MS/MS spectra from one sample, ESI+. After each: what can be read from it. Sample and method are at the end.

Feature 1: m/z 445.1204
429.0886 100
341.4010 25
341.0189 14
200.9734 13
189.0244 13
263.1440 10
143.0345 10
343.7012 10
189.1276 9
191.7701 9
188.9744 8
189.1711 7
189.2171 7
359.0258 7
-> Reads as siloxane background ion. This scan alone may not settle the call. Confidence 0.93. Elutes at 112 s.

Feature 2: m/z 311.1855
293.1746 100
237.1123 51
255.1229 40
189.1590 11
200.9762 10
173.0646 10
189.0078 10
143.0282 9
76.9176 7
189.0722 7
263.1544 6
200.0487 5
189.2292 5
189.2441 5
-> Ion formula probably C17H27O5+. This scan alone may not settle the call. Confidence 0.85. Elutes at 583 s.
Peaks:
293.1746: C17H25O4+ (H2O lost)
255.1229: C13H19O5+ (C4H8 lost)
237.1123: C13H17O4+ (C4H10O lost)

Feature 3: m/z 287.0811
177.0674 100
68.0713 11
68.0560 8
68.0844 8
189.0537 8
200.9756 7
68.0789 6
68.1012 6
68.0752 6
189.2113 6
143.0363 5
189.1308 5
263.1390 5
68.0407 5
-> Ion formula probably C9H21O6P2+. This scan alone may not settle the call. Confidence 0.65. Elutes at 585 s.
Ranked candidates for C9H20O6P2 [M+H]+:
CCC1(COP(C)(=O)OC)COP(C)(=O)OC1 (24%)
other (76%)
Peaks:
177.0674: C7H14O3P+

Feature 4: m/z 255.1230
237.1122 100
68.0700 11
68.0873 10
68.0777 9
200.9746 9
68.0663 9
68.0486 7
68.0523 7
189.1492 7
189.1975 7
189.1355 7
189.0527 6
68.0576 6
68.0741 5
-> Ion formula probably C13H19O5+. This scan alone may not settle the call. Confidence 0.79. Elutes at 583 s.
Peaks:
237.1122: C13H17O4+ (H2O lost)

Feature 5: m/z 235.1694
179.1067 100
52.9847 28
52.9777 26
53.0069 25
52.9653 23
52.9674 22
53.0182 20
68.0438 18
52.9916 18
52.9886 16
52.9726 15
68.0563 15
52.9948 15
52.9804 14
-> Ion formula probably C15H23O2+. Some main peaks are unassigned, so the spectrum may be mixed. Elutes at 641 s.

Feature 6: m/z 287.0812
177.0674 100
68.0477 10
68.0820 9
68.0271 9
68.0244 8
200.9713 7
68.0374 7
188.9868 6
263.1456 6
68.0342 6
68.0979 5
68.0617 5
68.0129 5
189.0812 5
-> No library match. No formula scored well. Elutes at 199 s.

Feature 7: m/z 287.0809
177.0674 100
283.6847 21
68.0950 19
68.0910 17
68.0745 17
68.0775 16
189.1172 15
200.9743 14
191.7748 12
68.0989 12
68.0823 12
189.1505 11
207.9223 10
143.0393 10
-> Ion formula probably C9H21O6P2+. This scan alone may not settle the call. Some main peaks are unassigned, so the spectrum may be mixed. Elutes at 689 s.

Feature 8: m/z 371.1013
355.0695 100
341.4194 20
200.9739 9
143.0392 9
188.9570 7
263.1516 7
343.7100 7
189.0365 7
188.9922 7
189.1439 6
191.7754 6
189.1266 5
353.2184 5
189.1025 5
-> Ion formula probably C17H16ClN6O2+. Confidence 0.57. Elutes at 110 s.
Peaks:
355.0695: C16H12ClN6O2+ (CH4 lost)
189.1025: C11H13N2O+

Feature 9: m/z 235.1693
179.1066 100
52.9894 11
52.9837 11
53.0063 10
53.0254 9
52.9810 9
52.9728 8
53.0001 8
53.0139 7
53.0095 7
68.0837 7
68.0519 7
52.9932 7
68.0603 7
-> Ion formula probably C15H23O2+. Confidence 0.80. Elutes at 639 s.
Peaks:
179.1066: C11H15O2+ (C4H8 lost)

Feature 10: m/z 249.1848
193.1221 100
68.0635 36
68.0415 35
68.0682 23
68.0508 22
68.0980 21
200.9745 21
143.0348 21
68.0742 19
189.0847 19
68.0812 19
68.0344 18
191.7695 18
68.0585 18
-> Ion formula probably C16H25O2+. Some main peaks are unassigned, so the spectrum may be mixed. Elutes at 641 s.

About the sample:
Mass spectrometer: LTQ Orbitrap
Run type: blank
Method: positive ionization, DDA, LTQ Orbitrap
Data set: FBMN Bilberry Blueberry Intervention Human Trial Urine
